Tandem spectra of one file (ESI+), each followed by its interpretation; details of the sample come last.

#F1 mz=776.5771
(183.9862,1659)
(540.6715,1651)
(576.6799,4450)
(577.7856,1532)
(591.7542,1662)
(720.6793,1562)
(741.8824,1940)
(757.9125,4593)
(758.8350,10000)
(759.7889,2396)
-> Ion formula probably C42H83NO9P+. This scan alone may not settle the call. Some main peaks are unassigned, so the spectrum may be mixed. It comes off at 67.1 min.

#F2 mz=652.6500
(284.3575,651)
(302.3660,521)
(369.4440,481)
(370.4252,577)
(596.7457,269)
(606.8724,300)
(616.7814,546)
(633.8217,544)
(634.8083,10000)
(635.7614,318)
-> Likely inorganic or metal-containing ion. It comes off at 67.2 min.

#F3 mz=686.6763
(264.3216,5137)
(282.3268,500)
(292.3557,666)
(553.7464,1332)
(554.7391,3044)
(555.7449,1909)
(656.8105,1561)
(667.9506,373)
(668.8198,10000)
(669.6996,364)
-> Likely inorganic or metal-containing ion. It comes off at 67.5 min.

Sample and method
Source: Homo sapiens
MS platform: LTQ Orbitrap Velos
Study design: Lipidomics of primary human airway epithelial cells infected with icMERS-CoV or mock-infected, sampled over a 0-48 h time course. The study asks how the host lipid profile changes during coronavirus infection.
Sample: material: primary human airway epithelial cells; method: lipidomics LC-MS/MS positive mode, HSS T3 column, LTQ Orbitrap Velos; time: 0 h; treatment: mock infection
Dataset: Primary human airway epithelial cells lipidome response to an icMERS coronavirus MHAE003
